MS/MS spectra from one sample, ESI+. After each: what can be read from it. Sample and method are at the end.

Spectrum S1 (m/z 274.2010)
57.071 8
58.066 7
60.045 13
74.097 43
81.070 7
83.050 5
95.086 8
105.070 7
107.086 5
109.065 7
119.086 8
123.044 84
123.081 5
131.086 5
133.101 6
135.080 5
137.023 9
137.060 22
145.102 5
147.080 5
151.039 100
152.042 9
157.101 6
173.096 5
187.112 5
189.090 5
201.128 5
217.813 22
C14H28NO4+; most likely C14H27NO4 as [M+H]+. No structure assigned. This scan alone may not settle the call. Observed at 105 s.

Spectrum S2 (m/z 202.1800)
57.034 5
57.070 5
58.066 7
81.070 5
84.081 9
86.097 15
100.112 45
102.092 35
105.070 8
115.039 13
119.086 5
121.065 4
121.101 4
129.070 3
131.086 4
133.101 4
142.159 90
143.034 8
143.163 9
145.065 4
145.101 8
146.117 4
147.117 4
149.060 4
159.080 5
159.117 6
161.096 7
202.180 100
Fragments: 142.159 C9H20N+, 100.112 C6H14N+. C11H24NO2+; most likely C11H23NO2 as [M+H]+. No structure assigned. Class: Carboxylic acids and derivatives. Observed at 104 s.

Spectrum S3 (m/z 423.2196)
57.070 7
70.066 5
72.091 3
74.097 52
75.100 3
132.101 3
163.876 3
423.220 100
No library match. No confident formula. Fragments with one fitting formula: 74.097 C4H12N+, 57.070 C4H9+. Observed at 108 s.

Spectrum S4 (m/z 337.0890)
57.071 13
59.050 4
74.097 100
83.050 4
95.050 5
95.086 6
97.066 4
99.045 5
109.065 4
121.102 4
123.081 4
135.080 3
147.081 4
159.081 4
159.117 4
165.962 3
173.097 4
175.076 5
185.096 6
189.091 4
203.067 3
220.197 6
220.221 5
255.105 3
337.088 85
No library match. No confident formula. Fragments with one fitting formula: 95.086 C7H11+, 95.050 C6H7O+. Observed at 105 s.

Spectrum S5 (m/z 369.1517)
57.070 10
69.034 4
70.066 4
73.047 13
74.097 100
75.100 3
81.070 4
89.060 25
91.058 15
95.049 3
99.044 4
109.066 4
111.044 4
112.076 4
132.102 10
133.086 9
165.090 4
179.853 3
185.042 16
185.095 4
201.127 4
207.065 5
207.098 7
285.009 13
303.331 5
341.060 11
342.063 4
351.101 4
Peaks explained: 185.042 C6H10NaO5+, 89.060 C4H9O2+, 57.070 C4H9+. Best ion formula, uncertain: C16H26NaO8+. Much of the strong signal is not assigned to this ion. Observed at 110 s.

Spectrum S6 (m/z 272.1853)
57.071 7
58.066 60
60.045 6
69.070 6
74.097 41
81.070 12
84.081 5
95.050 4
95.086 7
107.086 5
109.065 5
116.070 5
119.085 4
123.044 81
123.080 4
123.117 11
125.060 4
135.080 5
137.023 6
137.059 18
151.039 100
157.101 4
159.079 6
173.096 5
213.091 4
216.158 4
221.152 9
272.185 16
Main product ions: 137.059 C8H9O2+, 123.044 C7H7O2+, 95.086 C7H11+, 81.070 C6H9+, 74.097 C4H12N+, 58.066 C3H8N+. Best ion formula, uncertain: C14H26NO4+. Observed at 106 s.

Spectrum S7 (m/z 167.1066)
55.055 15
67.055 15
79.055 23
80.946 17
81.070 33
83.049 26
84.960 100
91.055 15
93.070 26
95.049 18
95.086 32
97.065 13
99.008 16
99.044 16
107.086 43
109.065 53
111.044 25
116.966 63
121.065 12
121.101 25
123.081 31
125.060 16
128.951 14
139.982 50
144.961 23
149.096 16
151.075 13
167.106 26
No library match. No confident formula. Precursor loses H2O to 149.096, C3H6 to 125.060, C4H8 to 111.044, C2H4O2 to 107.086. Fragments with one fitting formula: 123.081 C8H11O+, 111.044 C6H7O2+, 109.065 C7H9O+, 107.086 C8H11+, 95.086 C7H11+, 93.070 C7H9+, 83.049 C5H7O+, 81.070 C6H9+. Observed at 111 s.

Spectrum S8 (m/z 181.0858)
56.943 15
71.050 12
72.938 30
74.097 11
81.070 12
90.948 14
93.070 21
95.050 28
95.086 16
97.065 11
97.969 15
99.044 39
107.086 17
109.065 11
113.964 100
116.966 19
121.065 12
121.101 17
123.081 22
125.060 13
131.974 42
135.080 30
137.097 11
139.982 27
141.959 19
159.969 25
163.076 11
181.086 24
Fragments: 135.080 C9H11O+, 99.044 C5H7O2+, 95.050 C6H7O+. Best ion formula, uncertain: C10H13O3+. Much of the strong signal is not assigned to this ion. Observed at 109 s.

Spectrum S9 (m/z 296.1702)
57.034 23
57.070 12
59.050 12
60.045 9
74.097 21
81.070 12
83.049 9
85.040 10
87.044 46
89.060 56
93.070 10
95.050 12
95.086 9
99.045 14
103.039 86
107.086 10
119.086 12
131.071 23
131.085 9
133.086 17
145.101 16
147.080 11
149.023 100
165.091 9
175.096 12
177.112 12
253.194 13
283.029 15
Assigned ions: 149.023 C8H5O3+, 103.039 C4H7O3+. Best ion formula, uncertain: C12H26NO7+. Observed at 106 s.

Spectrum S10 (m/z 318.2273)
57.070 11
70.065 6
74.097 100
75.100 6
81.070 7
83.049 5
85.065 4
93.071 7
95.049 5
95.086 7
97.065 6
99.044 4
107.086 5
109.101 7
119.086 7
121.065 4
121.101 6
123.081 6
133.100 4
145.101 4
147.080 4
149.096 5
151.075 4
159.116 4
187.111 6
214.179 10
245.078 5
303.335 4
Fragment formulas: 214.179 C12H24NO2+, 74.097 C4H12N+, 57.070 C4H9+. Best ion formula, uncertain: C16H32NO5+. Observed at 106 s.

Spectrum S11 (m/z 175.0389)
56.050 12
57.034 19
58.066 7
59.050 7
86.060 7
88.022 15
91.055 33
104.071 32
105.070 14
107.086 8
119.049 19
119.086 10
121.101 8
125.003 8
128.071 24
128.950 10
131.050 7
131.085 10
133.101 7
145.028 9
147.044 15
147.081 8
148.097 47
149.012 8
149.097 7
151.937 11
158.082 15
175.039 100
Fragment formulas: 147.044 C9H7O2+, 145.028 C9H5O2+, 119.049 C8H7O+, 91.055 C7H7+. Best ion formula, uncertain: C10H7O3+. Observed at 104 s.

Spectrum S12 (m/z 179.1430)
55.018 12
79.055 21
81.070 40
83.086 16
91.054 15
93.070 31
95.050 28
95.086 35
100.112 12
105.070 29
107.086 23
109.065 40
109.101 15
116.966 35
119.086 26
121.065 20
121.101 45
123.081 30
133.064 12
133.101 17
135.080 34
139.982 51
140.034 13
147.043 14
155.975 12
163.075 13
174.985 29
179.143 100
Main product ions: 109.065 C7H9O+, 81.070 C6H9+. C12H19O+; most likely C12H18O as [M+H]+. No structure assigned. Observed at 104 s.
Structure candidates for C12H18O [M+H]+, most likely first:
- 15% 1-ethenyl-2-methyl-5-prop-1-en-2-ylcyclohex-2-en-1-ol, C=CC1(O)CC(C(=C)C)CC=C1C
- 85% not listed

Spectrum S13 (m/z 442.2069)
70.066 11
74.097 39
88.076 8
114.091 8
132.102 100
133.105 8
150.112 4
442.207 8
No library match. No confident formula. Fragments with one fitting formula: 132.102 C6H14NO2+, 114.091 C6H12NO+, 88.076 C4H10NO+. Observed at 109 s.

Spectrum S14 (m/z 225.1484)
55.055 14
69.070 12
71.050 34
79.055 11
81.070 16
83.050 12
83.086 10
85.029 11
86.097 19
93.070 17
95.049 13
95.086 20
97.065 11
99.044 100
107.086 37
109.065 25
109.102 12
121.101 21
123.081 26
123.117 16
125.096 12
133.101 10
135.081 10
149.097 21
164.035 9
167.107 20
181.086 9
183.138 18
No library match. No confident formula. Precursor loses C2H2O to 183.138. Fragments with one fitting formula: 167.107 C10H15O2+, 149.097 C10H13O+, 123.081 C8H11O+, 109.065 C7H9O+, 107.086 C8H11+, 99.044 C5H7O2+, 95.086 C7H11+, 71.050 C4H7O+. Observed at 109 s.

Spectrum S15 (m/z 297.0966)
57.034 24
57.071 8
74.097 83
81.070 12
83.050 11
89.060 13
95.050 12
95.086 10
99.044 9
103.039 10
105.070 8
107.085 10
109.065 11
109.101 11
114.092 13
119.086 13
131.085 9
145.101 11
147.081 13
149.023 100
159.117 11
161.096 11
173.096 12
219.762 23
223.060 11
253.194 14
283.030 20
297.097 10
Fragment formulas: 149.023 C8H5O3+, 57.034 C3H5O+. Best ion formula, uncertain: C14H17O7+. Observed at 106 s.

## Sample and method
Source given for the study: environmental samples
Instrument: Q Exactive HF
Preparation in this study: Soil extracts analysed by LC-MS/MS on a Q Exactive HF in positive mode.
Material: forest soil
Method: positive mode LC-MS/MS, Q Exactive HF
Setting: forest
Title: Tuebingen Forest Soil Meta-Metabolome
Keywords: Soil, Meta-Metabolome
Accession: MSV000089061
